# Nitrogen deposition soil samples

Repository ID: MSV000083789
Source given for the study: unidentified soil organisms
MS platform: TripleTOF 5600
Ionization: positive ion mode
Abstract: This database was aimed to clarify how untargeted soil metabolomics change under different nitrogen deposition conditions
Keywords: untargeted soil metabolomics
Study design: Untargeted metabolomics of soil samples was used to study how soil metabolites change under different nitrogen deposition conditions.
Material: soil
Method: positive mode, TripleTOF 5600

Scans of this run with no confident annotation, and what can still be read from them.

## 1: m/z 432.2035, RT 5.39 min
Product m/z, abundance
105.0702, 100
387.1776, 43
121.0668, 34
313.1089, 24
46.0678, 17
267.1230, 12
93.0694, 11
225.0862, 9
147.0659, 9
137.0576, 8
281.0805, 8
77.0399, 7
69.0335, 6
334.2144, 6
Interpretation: Best ion formula, uncertain: C23H30NO7+. Another ion of the same compound would help confirm this.
Peak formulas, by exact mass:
69.0335 = C4H5O+
77.0399 = C6H5+
93.0694 = C7H9+
105.0702 = C8H9+
147.0659 = C6H11O4+
267.1230 = C14H19O5+
313.1089 = C18H17O5+
387.1776 = C22H27O6+

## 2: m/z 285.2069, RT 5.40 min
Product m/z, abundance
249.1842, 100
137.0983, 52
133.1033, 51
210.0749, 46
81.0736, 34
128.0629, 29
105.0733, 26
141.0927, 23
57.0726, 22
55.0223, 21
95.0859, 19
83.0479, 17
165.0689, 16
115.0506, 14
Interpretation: Ion C16H29O4+, likely [M+H]+ of C16H28O4; structure open. Much of the strong signal is not assigned to this ion.

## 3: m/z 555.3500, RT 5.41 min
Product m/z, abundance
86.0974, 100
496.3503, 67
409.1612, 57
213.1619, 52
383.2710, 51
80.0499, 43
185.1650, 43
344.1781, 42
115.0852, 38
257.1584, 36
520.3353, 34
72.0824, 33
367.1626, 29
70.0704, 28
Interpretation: Fragments with one fitting formula: 86.0974 C5H12N+, 80.0499 C5H6N+, 72.0824 C4H10N+.

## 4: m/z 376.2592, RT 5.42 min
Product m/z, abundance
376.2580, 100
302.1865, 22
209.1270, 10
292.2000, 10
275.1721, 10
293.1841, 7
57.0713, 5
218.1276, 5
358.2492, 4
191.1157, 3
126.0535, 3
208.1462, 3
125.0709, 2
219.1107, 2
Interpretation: [M+H]+ of C21H33N3O3; best candidate, uncertain: CC(C)(C)C(=O)Nc1cc(NC(=O)C(C)(C)C)cc(NC(=O)C(C)(C)C)c1.
Peak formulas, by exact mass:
57.0713 = C4H9+
125.0709 = C6H9N2O+
208.1462 = C11H18N3O+
218.1276 = C12H16N3O+
292.2000 = C16H26N3O2+
293.1841 = C16H25N2O3+
302.1865 = C17H24N3O2+
358.2492 = C21H32N3O2+
376.2580 = precursor
Ranked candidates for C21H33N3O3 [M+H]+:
0.69 CC(C)(C)C(=O)Nc1cc(NC(=O)C(C)(C)C)cc(NC(=O)C(C)(C)C)c1
0.31 other

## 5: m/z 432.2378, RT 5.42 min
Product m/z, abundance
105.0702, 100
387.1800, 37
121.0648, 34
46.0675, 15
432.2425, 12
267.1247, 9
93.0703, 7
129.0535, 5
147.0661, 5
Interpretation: Best ion formula, uncertain: C24H34NO6+.
Peak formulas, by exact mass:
93.0703 = C7H9+
105.0702 = C8H9+
121.0648 = C8H9O+
129.0535 = C6H9O3+
147.0661 = C6H11O4+
267.1247 = C14H19O5+
387.1800 = C22H27O6+
432.2425 = precursor

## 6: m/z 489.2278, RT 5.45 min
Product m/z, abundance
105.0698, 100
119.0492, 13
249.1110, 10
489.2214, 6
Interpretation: Candidate ion formulas, none certain: C30H33O6+ (91% of fragment height).

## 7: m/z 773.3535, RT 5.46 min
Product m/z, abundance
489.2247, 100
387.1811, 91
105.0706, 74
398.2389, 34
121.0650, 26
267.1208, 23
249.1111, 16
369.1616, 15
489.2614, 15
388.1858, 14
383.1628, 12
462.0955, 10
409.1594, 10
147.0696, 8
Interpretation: Ion C44H53O12+, likely [2M+H]+ of C22H26O6; structure open. Another ion of the same compound would help confirm this.
Peak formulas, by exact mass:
105.0706 = C8H9+
121.0650 = C8H9O+
249.1111 = C14H17O4+
369.1616 = C29H21+
383.1628 = C26H23O3+
387.1811 = C22H27O6+
409.1594 = C31H21O+
489.2247 = C30H33O6+
489.2614 = C31H37O5+

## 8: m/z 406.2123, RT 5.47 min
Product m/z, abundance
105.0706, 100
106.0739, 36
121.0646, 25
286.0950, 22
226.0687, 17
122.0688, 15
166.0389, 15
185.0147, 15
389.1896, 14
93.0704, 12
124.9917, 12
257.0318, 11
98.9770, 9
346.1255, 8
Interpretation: Fragments with one fitting formula: 105.0706 C8H9+, 93.0704 C7H9+.

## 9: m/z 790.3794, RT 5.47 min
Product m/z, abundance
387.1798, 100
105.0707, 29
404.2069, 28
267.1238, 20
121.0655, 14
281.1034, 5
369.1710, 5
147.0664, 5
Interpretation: Ion C44H56NO12+, likely [2M+NH4]+ of C22H26O6; structure open. Another ion of the same compound would help confirm this.
Peak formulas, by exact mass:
105.0707 = C8H9+
121.0655 = C8H9O+
147.0664 = C6H11O4+
267.1238 = C14H19O5+
281.1034 = C14H17O6+
369.1710 = C22H25O5+
387.1798 = C22H27O6+
404.2069 = C22H30NO6+

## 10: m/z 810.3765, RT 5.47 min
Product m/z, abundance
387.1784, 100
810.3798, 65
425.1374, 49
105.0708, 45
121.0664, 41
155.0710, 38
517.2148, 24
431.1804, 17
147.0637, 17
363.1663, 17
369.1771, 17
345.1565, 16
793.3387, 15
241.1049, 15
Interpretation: [M+NH4]+ of C36H56O19, probably CC(O)CC(=O)OC(C)CC(=O)OC(C)CC(=O)OC(C)CC(=O)OC(C)CC(=O)OC(C)CC(=O)OC(C)CC(=O)OC(C)CC(=O)OC(C)CC(=O)O.
Peak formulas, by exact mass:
105.0708 = C8H9+
121.0664 = C8H9O+
155.0710 = C8H11O3+
345.1565 = C16H25O8+
363.1663 = C16H27O9+
369.1771 = C15H29O10+
517.2148 = C20H37O15+
810.3798 = precursor
Ranked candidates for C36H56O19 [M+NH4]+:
0.73 CC(O)CC(=O)OC(C)CC(=O)OC(C)CC(=O)OC(C)CC(=O)OC(C)CC(=O)OC(C)CC(=O)OC(C)CC(=O)OC(C)CC(=O)OC(C)CC(=O)O
0.27 other

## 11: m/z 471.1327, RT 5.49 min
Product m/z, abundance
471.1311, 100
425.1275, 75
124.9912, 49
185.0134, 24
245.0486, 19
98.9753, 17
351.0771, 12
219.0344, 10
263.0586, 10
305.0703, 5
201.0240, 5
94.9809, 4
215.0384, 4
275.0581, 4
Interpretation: Mass differences fit CH2O2 to 425.1275. Candidate ion formulas, none certain: C21H27O10S+ (97% of fragment height); C21H29O8P2+ (97% of fragment height).

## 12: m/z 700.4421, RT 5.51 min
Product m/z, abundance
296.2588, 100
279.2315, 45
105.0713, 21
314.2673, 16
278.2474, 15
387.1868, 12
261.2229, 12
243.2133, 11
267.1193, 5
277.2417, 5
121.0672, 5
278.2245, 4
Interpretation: Candidate ion formulas, none certain: C40H62NO9+ (93% of fragment height).

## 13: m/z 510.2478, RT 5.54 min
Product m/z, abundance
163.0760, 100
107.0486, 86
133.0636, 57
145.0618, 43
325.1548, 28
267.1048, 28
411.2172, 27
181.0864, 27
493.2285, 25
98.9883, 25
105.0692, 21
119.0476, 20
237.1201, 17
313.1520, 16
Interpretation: Composition C29H36NO7+; not identified further. A better scan would help confirm this.
Peak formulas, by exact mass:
105.0692 = C8H9+
107.0486 = C7H7O+
133.0636 = C9H9O+
163.0760 = C10H11O2+
181.0864 = C10H13O3+
411.2172 = C25H31O5+
493.2285 = C29H33O7+

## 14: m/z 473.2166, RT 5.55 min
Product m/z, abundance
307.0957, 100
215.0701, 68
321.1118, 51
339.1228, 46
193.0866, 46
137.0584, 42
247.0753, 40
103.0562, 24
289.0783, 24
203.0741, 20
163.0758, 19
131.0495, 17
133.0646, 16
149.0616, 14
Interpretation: Best ion formula, uncertain: C26H33O8+.
Peak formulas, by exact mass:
131.0495 = C9H7O+
133.0646 = C9H9O+
149.0616 = C9H9O2+
163.0758 = C10H11O2+
193.0866 = C11H13O3+
215.0701 = C13H11O3+
247.0753 = C17H11O2+
339.1228 = C20H19O5+

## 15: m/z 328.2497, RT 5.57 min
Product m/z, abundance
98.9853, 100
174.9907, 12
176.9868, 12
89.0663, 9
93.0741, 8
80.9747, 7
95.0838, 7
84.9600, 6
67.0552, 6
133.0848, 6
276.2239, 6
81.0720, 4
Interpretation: Composition C18H34NO4+; not identified further. A better scan would help confirm this. Much of the strong signal is not assigned to this ion.

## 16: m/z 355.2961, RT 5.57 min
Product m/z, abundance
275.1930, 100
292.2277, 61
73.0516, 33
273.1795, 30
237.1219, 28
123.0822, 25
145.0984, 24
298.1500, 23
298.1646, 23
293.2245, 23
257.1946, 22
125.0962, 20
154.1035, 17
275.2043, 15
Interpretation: Best ion formula, uncertain: C20H39N2O3+. Another ion of the same compound would help confirm this.

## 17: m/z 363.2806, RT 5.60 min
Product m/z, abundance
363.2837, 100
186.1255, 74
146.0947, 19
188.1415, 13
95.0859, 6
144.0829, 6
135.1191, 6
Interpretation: Composition C25H35N2+; not identified further. A better scan would help confirm this.

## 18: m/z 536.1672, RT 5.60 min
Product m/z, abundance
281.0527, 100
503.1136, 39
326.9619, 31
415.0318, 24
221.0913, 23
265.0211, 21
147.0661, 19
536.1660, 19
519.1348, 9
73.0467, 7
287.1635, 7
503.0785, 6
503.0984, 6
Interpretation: Reads as siloxane background ion.

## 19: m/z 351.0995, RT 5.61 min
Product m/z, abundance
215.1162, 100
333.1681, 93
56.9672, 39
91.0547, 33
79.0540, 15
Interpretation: Best ion formula, uncertain: C19H20KO4+. Another ion of the same compound would help confirm this.

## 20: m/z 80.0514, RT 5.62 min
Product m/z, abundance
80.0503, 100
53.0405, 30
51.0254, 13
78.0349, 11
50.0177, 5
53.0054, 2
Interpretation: Composition C5H6N+; not identified further.

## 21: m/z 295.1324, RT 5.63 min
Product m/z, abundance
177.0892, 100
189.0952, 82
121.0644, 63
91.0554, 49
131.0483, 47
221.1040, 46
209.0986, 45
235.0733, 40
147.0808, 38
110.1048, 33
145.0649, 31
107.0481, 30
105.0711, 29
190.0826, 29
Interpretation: Composition C19H19O3+; not identified further. A better scan would help confirm this.

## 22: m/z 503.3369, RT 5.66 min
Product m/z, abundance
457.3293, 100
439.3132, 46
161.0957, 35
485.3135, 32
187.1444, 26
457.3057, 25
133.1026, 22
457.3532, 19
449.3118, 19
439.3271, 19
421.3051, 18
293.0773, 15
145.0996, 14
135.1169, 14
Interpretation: Best ion formula, uncertain: C30H47O6+. A better scan would help confirm this.

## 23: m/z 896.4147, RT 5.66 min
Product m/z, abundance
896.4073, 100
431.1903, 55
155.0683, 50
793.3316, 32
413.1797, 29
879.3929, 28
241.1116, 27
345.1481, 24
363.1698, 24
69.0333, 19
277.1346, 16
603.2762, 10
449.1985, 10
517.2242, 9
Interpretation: Best ion formula, uncertain: C40H66NO21+. A better scan would help confirm this.
Peak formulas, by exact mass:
69.0333 = C4H5O+
345.1481 = C23H21O3+
449.1985 = C27H29O6+
793.3316 = C39H53O17+
879.3929 = C40H63O21+
896.4073 = precursor

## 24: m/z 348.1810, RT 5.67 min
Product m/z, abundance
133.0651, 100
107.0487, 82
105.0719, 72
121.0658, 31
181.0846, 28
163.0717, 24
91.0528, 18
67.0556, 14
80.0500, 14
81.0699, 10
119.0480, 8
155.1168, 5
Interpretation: Ion C19H26NO5+, likely [M+NH4]+ of C19H22O5; structure open.
Peak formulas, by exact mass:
67.0556 = C5H7+
81.0699 = C6H9+
107.0487 = C7H7O+
119.0480 = C8H7O+
121.0658 = C8H9O+
133.0651 = C9H9O+
Ranked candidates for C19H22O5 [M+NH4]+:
0.18 OCC(O)COc1ccc(Cc2ccc(OCC3CO3)cc2)cc1
0.06 OCC(O)COc1ccccc1Cc1ccccc1OCC1CO1
0.05 OCC(O)COc1ccccc1Cc1ccc(OCC2CO2)cc1
0.71 other

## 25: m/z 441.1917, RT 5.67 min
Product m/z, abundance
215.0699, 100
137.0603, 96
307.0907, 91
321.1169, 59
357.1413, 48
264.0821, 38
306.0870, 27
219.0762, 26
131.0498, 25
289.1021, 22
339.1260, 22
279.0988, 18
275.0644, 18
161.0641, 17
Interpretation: Best ion formula, uncertain: C25H29O7+. A better scan would help confirm this.

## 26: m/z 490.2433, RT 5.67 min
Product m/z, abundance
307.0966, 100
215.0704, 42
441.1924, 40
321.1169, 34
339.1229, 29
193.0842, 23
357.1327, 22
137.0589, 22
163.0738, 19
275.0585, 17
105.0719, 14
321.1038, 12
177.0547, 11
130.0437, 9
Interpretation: Ion C26H36NO8+, likely [M+NH4]+ of C26H32O8; structure open.

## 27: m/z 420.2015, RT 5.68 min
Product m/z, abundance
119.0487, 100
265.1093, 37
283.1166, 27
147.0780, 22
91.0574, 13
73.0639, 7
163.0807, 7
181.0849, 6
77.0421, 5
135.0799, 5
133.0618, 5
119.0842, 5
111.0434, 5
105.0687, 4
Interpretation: Best ion formula, uncertain: C22H30NO7+.
Peak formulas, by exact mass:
73.0639 = C4H9O+
105.0687 = C8H9+
111.0434 = C6H7O2+
119.0487 = C8H7O+
135.0799 = C9H11O+
181.0849 = C10H13O3+
265.1093 = C14H17O5+
283.1166 = C14H19O6+

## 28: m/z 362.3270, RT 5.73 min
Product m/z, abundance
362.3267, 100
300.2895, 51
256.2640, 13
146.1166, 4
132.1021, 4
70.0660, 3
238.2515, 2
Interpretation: [M+H]+ of C20H43NO4; a weak lead is CCCCCCCCCCCCN(CCOCCO)CCOCCO or something close to it.
Peak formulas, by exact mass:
70.0660 = C4H8N+
132.1021 = C6H14NO2+
146.1166 = C7H16NO2+
256.2640 = C16H34NO+
300.2895 = C18H38NO2+
362.3267 = precursor
Ranked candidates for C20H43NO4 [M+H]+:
0.55 CCCCCCCCCCCCN(CCOCCO)CCOCCO
0.45 other

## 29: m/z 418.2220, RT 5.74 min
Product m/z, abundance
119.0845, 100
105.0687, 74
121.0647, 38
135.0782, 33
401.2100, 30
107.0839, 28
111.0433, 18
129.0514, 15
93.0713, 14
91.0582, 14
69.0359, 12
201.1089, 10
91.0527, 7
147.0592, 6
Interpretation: Ion C23H32NO6+, likely [M+NH4]+ of C23H28O6; structure open. A better scan would help confirm this.
Peak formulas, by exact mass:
93.0713 = C7H9+
105.0687 = C8H9+
111.0433 = C6H7O2+
119.0845 = C9H11+
121.0647 = C8H9O+
Ranked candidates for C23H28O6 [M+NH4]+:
0.08 Cc1ccc(C2OCC3OC(c4ccc(C)c(C)c4)OC(C(O)CO)C3O2)cc1
0.05 CCc1ccc(C2OC3COC(c4ccc(C)cc4)OC3C(C(O)CO)O2)cc1
0.04 Cc1ccc(C2OC3COC(c4ccc(C)c(C)c4)OC3C(C(O)CO)O2)cc1
0.03 CCc1ccc(C2OCC3OC(c4ccc(C)cc4)OC(C(O)CO)C3O2)cc1
0.80 other
